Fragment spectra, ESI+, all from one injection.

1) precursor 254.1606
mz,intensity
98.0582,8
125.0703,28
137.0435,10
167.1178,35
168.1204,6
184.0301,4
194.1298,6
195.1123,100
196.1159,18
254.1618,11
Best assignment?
Ion C11H20N5O2+, likely [M+H]+ of C11H19N5O2; structure open. A better scan would help confirm this. Estimated probability 0.71. Elutes at 0.5 min.
Structure candidates for C11H19N5O2 [M+H]+, most likely first: Verpacamide A, NC(N)=NCCCC1NC(=O)C2CCCN2C1=O: 0.28; none of these: 0.72

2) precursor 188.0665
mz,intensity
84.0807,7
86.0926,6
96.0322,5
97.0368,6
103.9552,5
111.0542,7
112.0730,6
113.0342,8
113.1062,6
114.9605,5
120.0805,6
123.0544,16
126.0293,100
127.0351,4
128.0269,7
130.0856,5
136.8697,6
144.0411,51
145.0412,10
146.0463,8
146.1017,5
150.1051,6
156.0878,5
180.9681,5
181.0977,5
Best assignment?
Main product ions: 126.0293 C4H4N3O2+, 113.0342 C4H5N2O2+, 84.0807 C5H10N+. Tentative composition C6H10N3O4+. Likely class: Azoles. May be an in-source fragment. Estimated probability 0.84. Elutes at 0.8 min.

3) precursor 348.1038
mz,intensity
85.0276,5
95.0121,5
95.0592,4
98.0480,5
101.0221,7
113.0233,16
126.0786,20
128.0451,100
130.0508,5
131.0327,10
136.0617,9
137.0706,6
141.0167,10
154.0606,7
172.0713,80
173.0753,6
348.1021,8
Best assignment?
Fragments: 172.0713 C6H10N3O3+, 128.0451 C4H6N3O2+, 113.0233 C5H5O3+. [M+H]+ of C12H17N3O9; probably Cc1ncc([N+](=O)[O-])n1CCOC1OC(C(=O)O)C(O)C(O)C1O or a near isomer. Estimated probability 0.76. Elutes at 0.7 min.
Structure candidates for C12H17N3O9 [M+H]+, most likely first: Cc1ncc([N+](=O)[O-])n1CCOC1OC(C(=O)O)C(O)C(O)C1O: 0.76; none of these: 0.24

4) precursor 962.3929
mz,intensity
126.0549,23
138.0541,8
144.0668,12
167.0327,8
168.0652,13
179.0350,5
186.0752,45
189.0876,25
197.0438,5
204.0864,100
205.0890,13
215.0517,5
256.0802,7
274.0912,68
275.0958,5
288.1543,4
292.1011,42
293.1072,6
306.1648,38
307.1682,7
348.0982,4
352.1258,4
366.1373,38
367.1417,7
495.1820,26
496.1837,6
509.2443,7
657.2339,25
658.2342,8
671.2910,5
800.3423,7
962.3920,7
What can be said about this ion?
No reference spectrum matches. No formula scored well. Small ions: 168.0652 C8H10NO3+, 126.0549 C6H8NO2+. Elutes at 0.8 min.

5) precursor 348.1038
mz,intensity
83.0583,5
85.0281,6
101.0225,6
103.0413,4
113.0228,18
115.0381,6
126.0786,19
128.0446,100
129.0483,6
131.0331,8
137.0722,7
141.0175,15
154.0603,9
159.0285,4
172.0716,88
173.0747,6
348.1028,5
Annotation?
Fragment formulas: 172.0716 C6H10N3O3+, 128.0446 C4H6N3O2+. [M+H]+ of C12H17N3O9; probably Cc1ncc([N+](=O)[O-])n1CCOC1OC(C(=O)O)C(O)C(O)C1O or a near isomer. Likely class: Organooxygen compounds. Estimated probability 0.77. Elutes at 0.7 min.
Structure candidates for C12H17N3O9 [M+H]+, most likely first: Cc1ncc([N+](=O)[O-])n1CCOC1OC(C(=O)O)C(O)C(O)C1O: 0.77; none of these: 0.23

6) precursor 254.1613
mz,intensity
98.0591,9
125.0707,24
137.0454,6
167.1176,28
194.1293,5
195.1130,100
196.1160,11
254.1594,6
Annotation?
Main product ions: 195.1130 C10H15N2O2+, 167.1176 C9H15N2O+, 125.0707 C6H9N2O+. Tentatively Verpacamide A, NC(N)=NCCCC1NC(=O)C2CCCN2C1=O or a related isomer (C11H19N5O2, [M+H]+). Likely class: Carboxylic acids and derivatives. Estimated probability 0.68. Elutes at 0.7 min.
Structure candidates for C11H19N5O2 [M+H]+, most likely first: Verpacamide A, NC(N)=NCCCC1NC(=O)C2CCCN2C1=O: 0.68; none of these: 0.32

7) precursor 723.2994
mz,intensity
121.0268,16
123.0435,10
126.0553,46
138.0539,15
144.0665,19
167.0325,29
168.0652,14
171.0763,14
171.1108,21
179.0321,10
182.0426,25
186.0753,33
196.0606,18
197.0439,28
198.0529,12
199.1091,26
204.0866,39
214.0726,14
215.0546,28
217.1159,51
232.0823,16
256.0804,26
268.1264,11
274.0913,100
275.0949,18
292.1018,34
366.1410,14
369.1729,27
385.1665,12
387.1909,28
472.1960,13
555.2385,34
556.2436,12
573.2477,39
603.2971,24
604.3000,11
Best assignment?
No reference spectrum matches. No formula scored well. Small ions: 168.0652 C8H10NO3+, 126.0553 C6H8NO2+. Elutes at 0.9 min.

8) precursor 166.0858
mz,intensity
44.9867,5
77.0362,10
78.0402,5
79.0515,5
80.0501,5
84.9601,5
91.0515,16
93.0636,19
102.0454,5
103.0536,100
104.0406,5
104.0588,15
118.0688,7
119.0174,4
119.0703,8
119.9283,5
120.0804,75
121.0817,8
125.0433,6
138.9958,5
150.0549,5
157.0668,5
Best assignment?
[M+H]+ of C9H11NO2, probably Phenylalanine, NC(Cc1ccccc1)C(=O)O. Likely class: Carboxylic acids and derivatives. A better scan would help confirm this. Estimated probability 0.90. Elutes at 0.6 min.
Structure candidates for C9H11NO2 [M+H]+, most likely first: Phenylalanine, NC(Cc1ccccc1)C(=O)O: 0.90; none of these: 0.10

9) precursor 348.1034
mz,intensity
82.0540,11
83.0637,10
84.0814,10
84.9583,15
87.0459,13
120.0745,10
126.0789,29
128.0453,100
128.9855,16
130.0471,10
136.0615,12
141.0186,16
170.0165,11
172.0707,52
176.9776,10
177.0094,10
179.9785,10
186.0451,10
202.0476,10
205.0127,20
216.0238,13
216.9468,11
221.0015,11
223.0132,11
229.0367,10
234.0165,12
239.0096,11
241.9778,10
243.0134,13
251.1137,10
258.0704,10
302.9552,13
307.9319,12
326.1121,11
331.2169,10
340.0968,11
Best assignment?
Main product ions: 216.0238 C6H6N3O6+, 172.0707 C6H10N3O3+, 141.0186 C6H5O4+, 128.0453 C4H6N3O2+. Ion C12H18N3O9+, likely [M+H]+ of C12H17N3O9; structure open. Estimated probability 0.79. Elutes at 0.5 min.
Structure candidates for C12H17N3O9 [M+H]+, most likely first: Cc1ncc([N+](=O)[O-])n1CCOC1OC(C(=O)O)C(O)C(O)C1O: 0.39; Cc1nc([N+](=O)[O-])cn1CCOC1OC(C(=O)O)C(O)C(O)C1O (in silico): 0.04; none of these: 0.57

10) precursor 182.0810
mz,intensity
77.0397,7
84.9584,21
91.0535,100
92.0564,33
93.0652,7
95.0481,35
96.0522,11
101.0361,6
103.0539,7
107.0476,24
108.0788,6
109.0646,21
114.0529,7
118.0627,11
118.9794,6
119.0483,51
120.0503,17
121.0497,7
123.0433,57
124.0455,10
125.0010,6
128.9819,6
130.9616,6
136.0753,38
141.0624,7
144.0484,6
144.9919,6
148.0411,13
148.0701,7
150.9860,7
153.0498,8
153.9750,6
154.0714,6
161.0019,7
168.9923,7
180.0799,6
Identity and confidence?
[M+H]+ of C9H11NO3, probably Tyrosine, NC(Cc1ccc(O)cc1)C(=O)O. A better scan would help confirm this. Estimated probability 0.85. Elutes at 0.4 min.
Structure candidates for C9H11NO3 [M+H]+, most likely first: Tyrosine, NC(Cc1ccc(O)cc1)C(=O)O: 0.85; none of these: 0.15

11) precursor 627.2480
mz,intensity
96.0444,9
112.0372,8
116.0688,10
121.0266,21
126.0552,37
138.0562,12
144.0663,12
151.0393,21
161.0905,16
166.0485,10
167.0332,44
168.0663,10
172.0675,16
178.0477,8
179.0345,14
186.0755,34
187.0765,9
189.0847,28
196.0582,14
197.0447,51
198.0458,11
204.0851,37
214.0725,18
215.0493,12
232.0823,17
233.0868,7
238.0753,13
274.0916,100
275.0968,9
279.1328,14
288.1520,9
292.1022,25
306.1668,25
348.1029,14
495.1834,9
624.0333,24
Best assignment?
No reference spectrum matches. No formula scored well. Small ions: 161.0905 C6H13N2O3+, 126.0552 C6H8NO2+, 96.0444 C5H6NO+. Elutes at 0.8 min.

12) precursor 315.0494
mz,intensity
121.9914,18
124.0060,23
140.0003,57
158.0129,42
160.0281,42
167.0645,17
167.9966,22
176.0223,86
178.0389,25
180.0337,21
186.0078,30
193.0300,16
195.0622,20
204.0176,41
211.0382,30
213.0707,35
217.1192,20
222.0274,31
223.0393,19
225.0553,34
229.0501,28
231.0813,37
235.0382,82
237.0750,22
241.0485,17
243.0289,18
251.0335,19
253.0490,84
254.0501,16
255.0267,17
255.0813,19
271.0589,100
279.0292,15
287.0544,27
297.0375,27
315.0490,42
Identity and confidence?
Tentative composition C16H11O7+. A better scan would help confirm this. Some main peaks are unassigned, so the spectrum may be mixed. Elutes at 0.4 min.

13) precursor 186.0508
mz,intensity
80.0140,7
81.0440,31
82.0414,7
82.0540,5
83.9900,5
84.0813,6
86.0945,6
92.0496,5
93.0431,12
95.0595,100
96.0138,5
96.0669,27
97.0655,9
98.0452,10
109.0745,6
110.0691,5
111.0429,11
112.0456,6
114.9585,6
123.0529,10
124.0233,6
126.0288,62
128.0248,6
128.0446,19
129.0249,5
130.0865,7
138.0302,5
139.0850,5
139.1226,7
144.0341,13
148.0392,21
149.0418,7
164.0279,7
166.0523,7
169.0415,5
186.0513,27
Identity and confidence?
Assigned ions: 138.0302 C5H4N3O2+, 128.0446 C4H6N3O2+, 126.0288 C4H4N3O2+, 95.0595 C5H7N2+, 81.0440 C4H5N2+. Ion C6H8N3O4+, likely [M+H]+ of C6H7N3O4; structure open. Likely class: Azoles. Estimated probability 0.84. Elutes at 0.7 min.
Structure candidates for C6H7N3O4 [M+H]+, most likely first: 1-Carboxymethylmetronidazole, Cc1ncc([N+](=O)[O-])n1CC(=O)O: 0.46; none of these: 0.54

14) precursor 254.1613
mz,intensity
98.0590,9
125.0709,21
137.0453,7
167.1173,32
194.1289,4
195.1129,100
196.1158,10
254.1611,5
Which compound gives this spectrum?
Assigned ions: 195.1129 C10H15N2O2+, 194.1289 C10H16N3O+, 167.1173 C9H15N2O+, 137.0453 C5H5N4O+, 125.0709 C6H9N2O+, 98.0590 C5H8NO+. Tentatively Verpacamide A, NC(N)=NCCCC1NC(=O)C2CCCN2C1=O or a related isomer (C11H19N5O2, [M+H]+). Likely class: Carboxylic acids and derivatives. Estimated probability 0.68. Elutes at 0.7 min.
Structure candidates for C11H19N5O2 [M+H]+, most likely first: Verpacamide A, NC(N)=NCCCC1NC(=O)C2CCCN2C1=O: 0.68; none of these: 0.32

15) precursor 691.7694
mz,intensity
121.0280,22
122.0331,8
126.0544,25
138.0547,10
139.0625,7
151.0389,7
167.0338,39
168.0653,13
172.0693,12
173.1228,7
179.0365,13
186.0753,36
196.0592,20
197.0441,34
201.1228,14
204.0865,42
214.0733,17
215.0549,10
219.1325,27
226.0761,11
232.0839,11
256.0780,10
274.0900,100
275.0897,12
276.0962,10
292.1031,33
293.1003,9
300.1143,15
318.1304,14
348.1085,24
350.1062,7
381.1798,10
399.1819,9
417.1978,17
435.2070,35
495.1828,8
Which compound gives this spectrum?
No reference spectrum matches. No formula scored well. Small ions: 168.0653 C8H10NO3+, 138.0547 C7H8NO2+. Elutes at 0.9 min.

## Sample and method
Source: Mus musculus
Mass spectrometer: impact
Material: feces
Genotype: ApoE knockout
Dataset: ApoE-Knockout Mice Hypoxia Antibiotics
Repository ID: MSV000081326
